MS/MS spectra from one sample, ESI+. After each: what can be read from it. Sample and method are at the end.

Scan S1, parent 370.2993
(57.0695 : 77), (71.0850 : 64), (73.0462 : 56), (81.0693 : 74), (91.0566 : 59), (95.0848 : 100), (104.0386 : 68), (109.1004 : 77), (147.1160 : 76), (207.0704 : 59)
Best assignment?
Low-mass fragments fit 147.1160 C11H15+, 109.1004 C8H13+, 95.0848 C7H11+, 81.0693 C6H9+, 71.0850 C5H11+, 57.0695 C4H9+. Retention 14.1 min.

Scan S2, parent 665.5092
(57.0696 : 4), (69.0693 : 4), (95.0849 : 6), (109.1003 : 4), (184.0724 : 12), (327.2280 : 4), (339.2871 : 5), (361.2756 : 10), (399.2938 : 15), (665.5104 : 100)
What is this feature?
Low-mass fragments fit 109.1003 C8H13+, 95.0849 C7H11+, 69.0693 C5H9+, 57.0696 C4H9+. Retention 14.1 min.

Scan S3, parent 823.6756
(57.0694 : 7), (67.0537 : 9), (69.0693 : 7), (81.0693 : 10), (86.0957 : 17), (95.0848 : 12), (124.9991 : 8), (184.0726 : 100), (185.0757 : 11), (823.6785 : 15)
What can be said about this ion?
Low-mass fragments fit 95.0848 C7H11+, 86.0957 C5H12N+, 81.0693 C6H9+, 69.0693 C5H9+, 67.0537 C5H7+, 57.0694 C4H9+. Retention 14.1 min.

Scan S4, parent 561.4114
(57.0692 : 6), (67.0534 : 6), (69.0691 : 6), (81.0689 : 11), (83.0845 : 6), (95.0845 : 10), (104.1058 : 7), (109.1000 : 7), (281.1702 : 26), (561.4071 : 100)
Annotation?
Ion formula probably C30H59NO6P+. What was isolated is the M+1 isotope of that ion. Retention 14.2 min.

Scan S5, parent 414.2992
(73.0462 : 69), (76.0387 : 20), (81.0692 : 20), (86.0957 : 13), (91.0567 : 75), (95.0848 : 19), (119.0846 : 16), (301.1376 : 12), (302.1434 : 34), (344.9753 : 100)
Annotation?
Ion formula probably C26H40NO3+. Retention 14.2 min.

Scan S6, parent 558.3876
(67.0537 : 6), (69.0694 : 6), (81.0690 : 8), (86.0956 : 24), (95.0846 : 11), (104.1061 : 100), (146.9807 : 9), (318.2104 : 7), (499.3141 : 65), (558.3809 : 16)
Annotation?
C28H58NNaO6P+; most likely C28H58NO6P as [M+Na]+. No structure assigned. Class: Glycerophospholipids. Retention 14.2 min.
Annotated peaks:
  558.3809 C28H58NNaO6P+ precursor
  499.3141 C25H49NaO6P+ (C3H9N lost)
  146.9807 C2H5NaO4P+
  104.1061 C5H14NO+
  95.0846 C7H11+
  86.0956 C5H12N+
  81.0690 C6H9+
  69.0694 C5H9+
  67.0537 C5H7+

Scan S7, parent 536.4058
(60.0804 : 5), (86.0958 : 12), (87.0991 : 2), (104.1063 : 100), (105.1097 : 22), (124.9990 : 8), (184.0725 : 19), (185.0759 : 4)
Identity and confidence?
Likely the lipid LPC O-20:1 (C28H58NO6P, [M+H]+). Retention 14.2 min.
Annotated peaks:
  184.0725 C5H15NO4P+
  124.9990 C2H6O4P+
  104.1063 C5H14NO+
  86.0958 C5H12N+
  60.0804 C3H10N+

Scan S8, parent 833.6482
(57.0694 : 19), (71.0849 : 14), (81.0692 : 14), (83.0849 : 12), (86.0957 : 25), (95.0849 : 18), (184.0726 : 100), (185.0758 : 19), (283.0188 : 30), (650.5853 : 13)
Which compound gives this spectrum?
The ion is C47H91N2NaO6P+. This scan alone may not settle the call. Retention 14.2 min.
Annotated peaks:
  95.0849 C7H11+
  86.0957 C5H12N+
  83.0849 C6H11+
  81.0692 C6H9+
  71.0849 C5H11+
  57.0694 C4H9+

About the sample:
Organism: Homo sapiens
Mass spectrometer: Orbitrap Fusion Lumos
Preparation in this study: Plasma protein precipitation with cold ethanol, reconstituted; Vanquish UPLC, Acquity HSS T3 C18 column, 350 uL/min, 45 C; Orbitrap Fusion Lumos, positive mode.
Method: C18 HSS T3, positive mode
Material: plasma (NIST SRM 1950)
Extract: cold ethanol protein precipitation
Project: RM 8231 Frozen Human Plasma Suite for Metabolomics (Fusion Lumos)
